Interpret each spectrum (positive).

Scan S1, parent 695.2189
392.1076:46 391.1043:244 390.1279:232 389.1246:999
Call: Likely formula C32H38O17 ([M+H]+, ion C32H39O17+). Observed at 4.8 min.

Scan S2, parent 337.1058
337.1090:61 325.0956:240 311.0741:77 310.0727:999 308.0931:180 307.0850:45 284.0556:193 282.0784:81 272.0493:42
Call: Tentative composition C18H18NaO5+. This ion alone may not settle the call. Some main peaks are unassigned, so the spectrum may be mixed. Observed at 6.2 min.

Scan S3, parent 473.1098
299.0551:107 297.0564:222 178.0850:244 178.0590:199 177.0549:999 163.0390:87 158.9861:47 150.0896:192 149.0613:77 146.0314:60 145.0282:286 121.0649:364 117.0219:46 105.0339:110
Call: Low-mass fragments fit 121.0649 C8H9O+. Observed at 5.1 min.

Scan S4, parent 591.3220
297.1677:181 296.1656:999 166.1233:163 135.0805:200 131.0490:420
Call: [2M+H]+ of C19H21NO2; best candidate, uncertain: Herclavine, COc1ccc(CCN(C)C(=O)C=Cc2ccccc2)cc1. This ion alone may not settle the call. Confidence 0.57. Observed at 6.1 min.
Peak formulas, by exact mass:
- 131.0490: C9H7O+
- 135.0805: C9H11O+
- 166.1233: C10H16NO+
- 296.1656: C19H22NO2+

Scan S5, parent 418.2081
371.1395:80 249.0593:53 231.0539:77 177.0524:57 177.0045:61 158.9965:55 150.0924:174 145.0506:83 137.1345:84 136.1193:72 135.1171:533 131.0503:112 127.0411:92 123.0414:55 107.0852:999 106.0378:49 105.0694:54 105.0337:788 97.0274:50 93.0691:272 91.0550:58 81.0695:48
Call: Likely formula C19H28O9 ([M+NH4]+, ion C19H32NO9+). Confidence 0.89. Observed at 4.8 min.
Peak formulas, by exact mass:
- 81.0695: C6H9+
- 91.0550: C7H7+
- 93.0691: C7H9+
- 97.0274: C5H5O2+
- 105.0337: C7H5O+
- 105.0694: C8H9+
- 107.0852: C8H11+
- 135.1171: C10H15+

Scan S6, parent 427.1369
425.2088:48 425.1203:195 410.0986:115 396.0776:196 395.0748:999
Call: Ion formula C21H24NaO8+; adduct and structure open. This ion alone may not settle the call. Some main peaks are unassigned, so the spectrum may be mixed. Observed at 5.7 min.

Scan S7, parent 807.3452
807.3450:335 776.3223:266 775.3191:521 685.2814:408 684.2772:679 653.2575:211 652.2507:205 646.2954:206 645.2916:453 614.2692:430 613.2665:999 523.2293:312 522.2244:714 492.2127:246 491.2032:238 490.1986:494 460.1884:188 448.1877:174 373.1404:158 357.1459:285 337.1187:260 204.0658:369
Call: [M+H]+ of C41H50N4O13; a weak lead is C=CC1=C(C)C(Cc2[nH]c(C3c4[nH]c(Cc5[nH]c(C=O)c(C)c5CCOC5OC(CO)C(O)C(O)C5O)c(C)c4C(=O)C3C(=O)OC)c(CCC(=O)O)c2C)NC1=O or something close to it. Class: Tetrapyrroles and derivatives. Confidence 0.62. Observed at 4.7 min.
Peak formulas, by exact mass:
- 204.0658: C11H10NO3+
- 357.1459: C22H19N3O2+•
- 373.1404: C19H21N2O6+
- 492.2127: C27H30N3O6+
- 522.2244: C28H32N3O7+
- 645.2916: C35H41N4O8+ (loss of C6H10O5)
- 652.2507: C33H38N3O11+ (loss of C8H13NO2)
- 653.2575: C35H41O12+ (loss of C6H10N4O)
- 685.2814: C34H43N3O12+•
- 775.3191: C40H47N4O12+ (loss of CH4O)
- 807.3450: C41H51N4O13+ (precursor)
Ranked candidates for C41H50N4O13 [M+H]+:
- 0.62 C=CC1=C(C)C(Cc2[nH]c(C3c4[nH]c(Cc5[nH]c(C=O)c(C)c5CCOC5OC(CO)C(O)C(O)C5O)c(C)c4C(=O)C3C(=O)OC)c(CCC(=O)O)c2C)NC1=O
- 0.38 other

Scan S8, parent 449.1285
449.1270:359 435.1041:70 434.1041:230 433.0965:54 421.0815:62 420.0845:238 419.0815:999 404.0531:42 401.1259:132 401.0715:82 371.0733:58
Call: Ranked ion formulas (unconfirmed): C23H21N4O4S+ (score 0.14, explains 69%). Observed at 6.5 min.

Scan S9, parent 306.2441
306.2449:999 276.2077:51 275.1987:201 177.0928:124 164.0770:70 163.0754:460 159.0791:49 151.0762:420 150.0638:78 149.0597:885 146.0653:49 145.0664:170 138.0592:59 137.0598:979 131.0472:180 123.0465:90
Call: Ranked ion formulas (unconfirmed): C19H32NO2+ (score 0.56, explains 41%). Under C19H32NO2+: fragment formulas: 163.0754 C10H11O2+, 151.0762 C9H11O2+, 149.0597 C9H9O2+, 137.0598 C8H9O2+. Observed at 5.3 min.

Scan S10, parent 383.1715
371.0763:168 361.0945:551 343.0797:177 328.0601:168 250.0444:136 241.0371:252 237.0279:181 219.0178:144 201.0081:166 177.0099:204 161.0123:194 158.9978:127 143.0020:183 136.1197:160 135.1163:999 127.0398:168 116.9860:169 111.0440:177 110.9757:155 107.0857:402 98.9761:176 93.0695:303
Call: Tentative composition C19H27O8+. Some main peaks are unassigned, so the spectrum may be mixed. Observed at 4.9 min.

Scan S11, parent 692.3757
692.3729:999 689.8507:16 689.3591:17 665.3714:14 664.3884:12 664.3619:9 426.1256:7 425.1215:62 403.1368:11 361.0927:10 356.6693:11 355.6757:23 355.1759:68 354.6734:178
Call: Ion formula C34H51N7NaO7+; adduct and structure open. This ion alone may not settle the call. Observed at 5.7 min.

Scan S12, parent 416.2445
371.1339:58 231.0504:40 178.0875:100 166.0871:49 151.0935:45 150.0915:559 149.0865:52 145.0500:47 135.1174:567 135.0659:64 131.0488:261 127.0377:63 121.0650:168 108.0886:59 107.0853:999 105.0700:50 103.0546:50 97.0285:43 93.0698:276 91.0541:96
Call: Tentative composition C24H34NO5+. Confidence 0.57. Observed at 4.8 min.
Peak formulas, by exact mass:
- 91.0541: C7H7+
- 93.0698: C7H9+
- 97.0285: C5H5O2+
- 103.0546: C8H7+
- 105.0700: C8H9+
- 107.0853: C8H11+
- 121.0650: C8H9O+
- 131.0488: C9H7O+
- 135.0659: C5H11O4+
- 135.1174: C10H15+
- 145.0500: C6H9O4+
- 150.0915: C9H12NO+
- 166.0871: C9H12NO2+
Ranked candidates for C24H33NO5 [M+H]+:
- 0.14 CC1CCCC2(C)CC3OC(=O)C(CN(C)CC(O)c4ccc(O)cc4)C3C3OC132
- 0.86 other

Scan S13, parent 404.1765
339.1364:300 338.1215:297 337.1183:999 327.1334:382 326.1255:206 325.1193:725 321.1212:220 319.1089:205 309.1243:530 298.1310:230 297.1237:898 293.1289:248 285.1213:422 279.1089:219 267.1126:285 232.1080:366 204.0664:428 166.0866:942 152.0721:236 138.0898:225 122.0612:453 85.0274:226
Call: Low-mass fragments fit 166.0866 C9H12NO2+. Observed at 4.7 min.

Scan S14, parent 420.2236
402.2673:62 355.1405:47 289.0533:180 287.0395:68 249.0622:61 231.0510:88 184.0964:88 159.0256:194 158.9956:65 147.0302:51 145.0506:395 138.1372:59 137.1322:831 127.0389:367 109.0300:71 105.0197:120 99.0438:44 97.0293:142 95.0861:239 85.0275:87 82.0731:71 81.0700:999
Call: Likely formula C19H30O9 ([M+NH4]+, ion C19H34NO9+). This ion alone may not settle the call. Confidence 0.90. Observed at 5.0 min.
Peak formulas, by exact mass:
- 81.0700: C6H9+
- 85.0275: C4H5O2+
- 95.0861: C7H11+
- 97.0293: C5H5O2+
- 99.0438: C5H7O2+
- 127.0389: C6H7O3+
- 137.1322: C10H17+
- 184.0964: C9H14NO3+

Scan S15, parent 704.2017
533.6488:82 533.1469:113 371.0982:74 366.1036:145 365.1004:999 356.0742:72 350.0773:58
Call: Ranked ion formulas (unconfirmed): C22H43NO22P+ (score 0.10, explains 90%). Observed at 5.8 min.

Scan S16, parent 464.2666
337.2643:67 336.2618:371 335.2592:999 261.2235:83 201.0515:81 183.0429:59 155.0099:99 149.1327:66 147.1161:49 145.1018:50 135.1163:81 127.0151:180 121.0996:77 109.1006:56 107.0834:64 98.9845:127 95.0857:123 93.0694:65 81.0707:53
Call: Low-mass fragments fit 149.1327 C11H17+, 135.1163 C10H15+, 109.1006 C8H13+, 95.0857 C7H11+, 93.0694 C7H9+. Observed at 7.0 min.

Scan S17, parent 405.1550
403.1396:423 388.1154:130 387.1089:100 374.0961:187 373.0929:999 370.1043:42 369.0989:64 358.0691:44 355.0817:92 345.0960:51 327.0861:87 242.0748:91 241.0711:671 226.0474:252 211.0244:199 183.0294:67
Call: Likely formula C21H24O8 ([M+H]+, ion C21H25O8+). Observed at 5.7 min.

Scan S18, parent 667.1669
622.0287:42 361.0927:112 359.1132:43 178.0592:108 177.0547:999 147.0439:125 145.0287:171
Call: Tentative composition C33H31O15+. Confidence 0.60. Observed at 5.1 min.
Peak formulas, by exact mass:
- 145.0287: C9H5O2+
- 147.0439: C9H7O2+
- 177.0547: C10H9O3+
- 359.1132: C19H19O7+
- 361.0927: C18H17O8+

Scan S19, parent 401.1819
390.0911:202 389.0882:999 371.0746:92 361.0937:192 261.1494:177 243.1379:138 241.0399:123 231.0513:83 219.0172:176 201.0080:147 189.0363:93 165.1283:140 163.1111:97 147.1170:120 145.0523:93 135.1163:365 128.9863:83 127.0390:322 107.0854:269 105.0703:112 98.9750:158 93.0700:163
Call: Tentative composition C19H29O9+. Some main peaks are unassigned, so the spectrum may be mixed. Observed at 4.9 min.

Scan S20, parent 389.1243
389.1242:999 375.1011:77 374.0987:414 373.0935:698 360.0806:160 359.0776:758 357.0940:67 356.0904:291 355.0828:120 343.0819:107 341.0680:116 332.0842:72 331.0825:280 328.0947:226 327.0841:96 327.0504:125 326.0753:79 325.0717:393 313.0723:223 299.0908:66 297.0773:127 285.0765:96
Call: Ion formula C20H21O8+; adduct and structure open. Observed at 5.1 min.

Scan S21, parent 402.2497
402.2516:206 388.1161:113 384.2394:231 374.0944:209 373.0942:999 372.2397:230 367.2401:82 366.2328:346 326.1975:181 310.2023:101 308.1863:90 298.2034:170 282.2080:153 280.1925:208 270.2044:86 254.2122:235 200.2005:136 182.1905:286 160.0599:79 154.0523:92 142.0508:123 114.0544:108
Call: Low-mass fragments fit 114.0544 C5H8NO2+. Observed at 6.1 min.

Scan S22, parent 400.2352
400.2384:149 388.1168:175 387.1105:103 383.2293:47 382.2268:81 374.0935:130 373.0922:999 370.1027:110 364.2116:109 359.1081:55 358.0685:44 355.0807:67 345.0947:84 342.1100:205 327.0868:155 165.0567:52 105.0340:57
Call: Tentative composition C20H34NO7+. A better scan would help confirm this. Some main peaks are unassigned, so the spectrum may be mixed. Observed at 5.4 min.

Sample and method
Source given for the study: food metagenome
MS platform: maXis
Preparation in this study: Standard ethanol extraction; C18 reversed-phase UHPLC; Bruker maXis Impact QTOF, positive polarity data-dependent LC-MS/MS.
This injection: method: dilution 1x; extract: ethanol
Title: GFOP - Food - Plate16 fruit/veg
MassIVE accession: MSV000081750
